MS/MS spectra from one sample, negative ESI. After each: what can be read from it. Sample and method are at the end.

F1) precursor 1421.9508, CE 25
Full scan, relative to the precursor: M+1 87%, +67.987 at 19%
- VS, over 70%: 253.2182 [C16H29O2-]	281.2497 [C18H33O2-]
- S, 30 to 70%: 829.4440	1421.9519 [precursor]
- M, 10 to 30%: 152.9955	389.2114
- W, up to 10%: 78.9582	254.9445	417.2432
ID: Tentative composition C77H140NaO17P2-. This ion alone may not settle the call. RT = 16.4 min

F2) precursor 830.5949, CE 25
- VS, over 70%: 281.2500 [C18H33O2-]
- M, 10 to 30%: 98.7474	102.2811	128.9935	770.5714 [C43H81NO8P- loss of C2H4O2]
ID: Probably PC 36:2, C44H84NO8P, as [M+HCOO]-. RT = 16.4 min

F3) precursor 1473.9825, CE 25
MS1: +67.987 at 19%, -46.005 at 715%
- VS, over 70%: 279.2338 [C18H31O2-]	281.2497 [C18H33O2-]
- S, 30 to 70%: 152.9956 [C3H6O5P-]	855.4592	1473.9803 [precursor]
- M, 10 to 30%: 78.9581	415.2279 [C21H36O6P-]
- W, up to 10%: 253.2180 [C16H29O2-]	305.2498	389.2108	417.2438
ID: Tentative composition C83H143O17P2-. RT = 16.5 min

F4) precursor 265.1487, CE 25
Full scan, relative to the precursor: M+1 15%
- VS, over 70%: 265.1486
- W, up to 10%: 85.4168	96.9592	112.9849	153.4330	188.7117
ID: Ion formula C12H25O4S-; adduct and structure open. RT = 16.5 min

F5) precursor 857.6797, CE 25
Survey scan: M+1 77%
- VS, over 70%: 797.6575 [C46H90N2O6P- loss of C2H4O2]
- M, 10 to 30%: 96.0961	124.9923	143.8256	419.2600 [C28H35O3-]
ID: A weak lead: SM 41:2;O2, C46H91N2O6P, [M+CH3COO]-. RT = 16.7 min

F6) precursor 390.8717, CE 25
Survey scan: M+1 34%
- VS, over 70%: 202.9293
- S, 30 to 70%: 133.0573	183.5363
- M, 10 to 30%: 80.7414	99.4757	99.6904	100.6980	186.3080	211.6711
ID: Reads as inorganic or metal-containing ion. A better scan would help confirm this. RT = 16.8 min

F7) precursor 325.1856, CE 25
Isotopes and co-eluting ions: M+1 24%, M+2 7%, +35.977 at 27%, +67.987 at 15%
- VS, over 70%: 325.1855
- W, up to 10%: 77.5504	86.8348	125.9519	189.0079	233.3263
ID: Tentative composition C20H26N2P-. May be an in-source fragment. RT = 17.0 min

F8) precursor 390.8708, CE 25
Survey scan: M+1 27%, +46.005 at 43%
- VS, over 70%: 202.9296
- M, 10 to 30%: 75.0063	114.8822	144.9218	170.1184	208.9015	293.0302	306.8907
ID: Reads as inorganic or metal-containing ion. RT = 17.0 min

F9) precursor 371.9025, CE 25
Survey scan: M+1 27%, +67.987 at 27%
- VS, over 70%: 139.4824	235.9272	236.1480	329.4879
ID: Reads as inorganic or metal-containing ion. A better scan would help confirm this. RT = 17.1 min

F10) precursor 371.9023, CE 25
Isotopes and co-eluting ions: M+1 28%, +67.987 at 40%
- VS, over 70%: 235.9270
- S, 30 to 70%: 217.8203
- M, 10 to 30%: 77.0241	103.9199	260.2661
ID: Reads as inorganic or metal-containing ion. RT = 17.4 min

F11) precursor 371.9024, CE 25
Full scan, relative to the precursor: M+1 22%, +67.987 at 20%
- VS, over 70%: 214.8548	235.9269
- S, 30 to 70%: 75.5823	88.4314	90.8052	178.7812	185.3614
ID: Reads as inorganic or metal-containing ion. A better scan would help confirm this. RT = 17.6 min

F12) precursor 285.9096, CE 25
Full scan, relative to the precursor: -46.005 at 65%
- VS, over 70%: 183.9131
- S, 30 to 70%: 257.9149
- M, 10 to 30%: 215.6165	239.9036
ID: Reads as inorganic or metal-containing ion. A better scan would help confirm this. RT = 17.6 min

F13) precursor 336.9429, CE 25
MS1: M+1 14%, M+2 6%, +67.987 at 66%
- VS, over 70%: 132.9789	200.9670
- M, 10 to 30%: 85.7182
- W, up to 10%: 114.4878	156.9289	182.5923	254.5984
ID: Reads as inorganic or metal-containing ion. RT = 17.6 min

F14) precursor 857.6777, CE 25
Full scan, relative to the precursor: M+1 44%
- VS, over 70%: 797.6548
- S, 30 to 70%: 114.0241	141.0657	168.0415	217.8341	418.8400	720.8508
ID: Probably SM 42:2;O2, C47H93N2O6P, as [M+HCOO]-. RT = 17.6 min

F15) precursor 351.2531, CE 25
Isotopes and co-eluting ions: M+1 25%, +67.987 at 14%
- VS, over 70%: 283.2653 [C18H35O2- loss of CHNaO2]
- S, 30 to 70%: 351.2537 [precursor]
- W, up to 10%: 129.7020	170.7747	211.6805
ID: Tentative composition C19H36NaO4-. This ion alone may not settle the call. RT = 17.7 min

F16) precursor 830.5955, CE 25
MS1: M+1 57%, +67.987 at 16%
- VS, over 70%: 281.2502 [C18H33O2-]
- M, 10 to 30%: 301.9514	465.6800	770.5673	812.3729
- W, up to 10%: 227.2281
ID: Probably PC 36:2, C44H84NO8P, as [M+HCOO]-. A better scan would help confirm this. RT = 17.7 min

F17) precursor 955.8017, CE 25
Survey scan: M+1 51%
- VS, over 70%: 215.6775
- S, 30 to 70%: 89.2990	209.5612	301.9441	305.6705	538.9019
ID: Ion formula C60H107O8-; adduct and structure open. Some main peaks are unassigned, so the spectrum may be mixed. RT = 17.7 min

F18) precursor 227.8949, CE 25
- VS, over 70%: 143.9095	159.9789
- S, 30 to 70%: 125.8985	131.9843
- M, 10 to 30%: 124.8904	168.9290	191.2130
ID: Reads as inorganic or metal-containing ion. RT = 17.8 min

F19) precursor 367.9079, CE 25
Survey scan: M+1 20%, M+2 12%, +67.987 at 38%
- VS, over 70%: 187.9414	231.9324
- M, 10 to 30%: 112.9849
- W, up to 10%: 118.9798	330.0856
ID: Reads as inorganic or metal-containing ion. RT = 17.8 min

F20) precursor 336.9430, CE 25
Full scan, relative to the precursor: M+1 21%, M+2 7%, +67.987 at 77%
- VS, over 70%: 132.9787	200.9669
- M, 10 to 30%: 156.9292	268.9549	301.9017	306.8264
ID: Reads as inorganic or metal-containing ion. RT = 17.9 min

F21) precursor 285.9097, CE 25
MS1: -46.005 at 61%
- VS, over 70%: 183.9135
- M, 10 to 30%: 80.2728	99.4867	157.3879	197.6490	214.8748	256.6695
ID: Reads as inorganic or metal-containing ion. A better scan would help confirm this. RT = 17.9 min

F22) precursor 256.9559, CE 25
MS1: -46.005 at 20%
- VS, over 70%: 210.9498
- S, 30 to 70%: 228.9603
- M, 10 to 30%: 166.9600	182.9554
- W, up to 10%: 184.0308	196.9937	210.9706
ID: Reads as inorganic or metal-containing ion. RT = 17.9 min

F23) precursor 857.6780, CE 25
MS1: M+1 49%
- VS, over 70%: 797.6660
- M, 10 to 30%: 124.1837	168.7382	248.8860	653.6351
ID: Tentative composition C48H94N2O8P-. RT = 17.9 min

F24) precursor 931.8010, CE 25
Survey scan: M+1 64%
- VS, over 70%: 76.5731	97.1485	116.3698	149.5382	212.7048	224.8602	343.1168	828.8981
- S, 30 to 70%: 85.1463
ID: Tentative composition C58H107O8-. Some main peaks are unassigned, so the spectrum may be mixed. RT = 17.9 min

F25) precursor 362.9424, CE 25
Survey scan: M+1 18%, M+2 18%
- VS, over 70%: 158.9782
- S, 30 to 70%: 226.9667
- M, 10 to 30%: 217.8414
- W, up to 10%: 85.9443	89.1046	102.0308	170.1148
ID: Reads as inorganic or metal-containing ion. A better scan would help confirm this. RT = 17.9 min

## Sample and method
Organism: Homo sapiens
Acquired on: ABI Sciex 6600 TripleTOF
Preparation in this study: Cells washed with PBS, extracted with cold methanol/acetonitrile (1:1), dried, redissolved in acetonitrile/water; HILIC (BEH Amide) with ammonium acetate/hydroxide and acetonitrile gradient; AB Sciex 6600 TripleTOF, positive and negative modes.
Sample metadata: genotype: wild type; material: Cultured cells; strain: PLC/PRF/5 (PLC) hepatocellular carcinoma cell line; chromatography: HILIC; ACQUITY UPLC BEH Amide (100 x 2.1mm,1.7um)
Dataset: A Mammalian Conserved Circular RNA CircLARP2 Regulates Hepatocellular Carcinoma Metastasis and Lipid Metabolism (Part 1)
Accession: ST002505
